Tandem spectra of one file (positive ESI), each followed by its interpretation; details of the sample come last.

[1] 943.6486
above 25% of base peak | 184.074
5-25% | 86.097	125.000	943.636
Best ion formula, uncertain: C50H92N2O12P+. (p = 0.60). tR 668 s.
Fragment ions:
  86.097: C5H12N+
  125.000: C2H6O4P+
  184.074: C5H15NO4P+
  943.636: C50H92N2O12P+ (precursor)

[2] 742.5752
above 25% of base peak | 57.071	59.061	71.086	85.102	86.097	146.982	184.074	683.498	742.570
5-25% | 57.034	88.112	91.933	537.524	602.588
Best ion formula, uncertain: C40H82NNaO7P+. (p = 0.53). tR 811 s.
Fragment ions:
  57.034: C3H5O+
  57.071: C4H9+
  71.086: C5H11+
  85.102: C6H13+
  86.097: C5H12N+
  88.112: C5H14N+
  146.982: C2H5NaO4P+
  537.524: C35H69O3+
  602.588: C38H77NNaO2+
  683.498: C37H73NaO7P+ (C3H9N lost)
  742.570: C40H82NNaO7P+ (precursor)

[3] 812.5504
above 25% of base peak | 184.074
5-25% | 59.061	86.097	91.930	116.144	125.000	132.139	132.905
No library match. No confident formula. By mass alone: 132.139 C7H18NO+, 116.144 C7H18N+, 86.097 C5H12N+, 59.061 C2H7N2+. tR 680 s.

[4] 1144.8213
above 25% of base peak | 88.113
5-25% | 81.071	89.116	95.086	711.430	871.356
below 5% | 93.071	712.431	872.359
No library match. No confident formula. By mass alone: 95.086 C7H11+, 88.113 C5H14N+, 81.071 C6H9+. tR 895 s.

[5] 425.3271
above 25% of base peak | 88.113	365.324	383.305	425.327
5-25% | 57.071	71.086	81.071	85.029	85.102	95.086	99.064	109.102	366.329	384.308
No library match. No confident formula. By mass alone: 109.102 C8H13+, 95.086 C7H11+, 88.113 C5H14N+, 85.102 C6H13+, 85.029 C4H5O2+, 81.071 C6H9+, 71.086 C5H11+, 57.071 C4H9+. tR 397 s.

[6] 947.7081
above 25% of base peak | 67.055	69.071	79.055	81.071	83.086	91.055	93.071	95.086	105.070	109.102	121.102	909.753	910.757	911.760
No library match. No confident formula. By mass alone: 121.102 C9H13+, 109.102 C8H13+, 105.070 C8H9+, 95.086 C7H11+, 93.071 C7H9+, 91.055 C7H7+, 83.086 C6H11+, 81.071 C6H9+, 79.055 C6H7+, 69.071 C5H9+, 67.055 C5H7+. tR 950 s.

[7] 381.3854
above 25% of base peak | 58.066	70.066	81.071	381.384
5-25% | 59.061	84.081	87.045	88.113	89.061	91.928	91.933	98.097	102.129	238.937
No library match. Ranked ion formulas (unconfirmed): C24H49N2O+ (score 0.76, explains 70%). The first would be C24H48N2O as [M+H]+. Assuming C24H49N2O+: fragments: 102.129 C6H16N+, 98.097 C6H12N+, 88.113 C5H14N+, 84.081 C5H10N+, 81.071 C6H9+, 70.066 C4H8N+, 59.061 C2H7N2+, 58.066 C3H8N+. tR 365 s.

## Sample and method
Source: Homo sapiens
Acquired on: Q-Exactive
Preparation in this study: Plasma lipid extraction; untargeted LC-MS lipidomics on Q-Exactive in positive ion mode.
Material: plasma
Clinical group: early-stage lung cancer
Method: positive mode LC-MS, Q-Exactive
Study: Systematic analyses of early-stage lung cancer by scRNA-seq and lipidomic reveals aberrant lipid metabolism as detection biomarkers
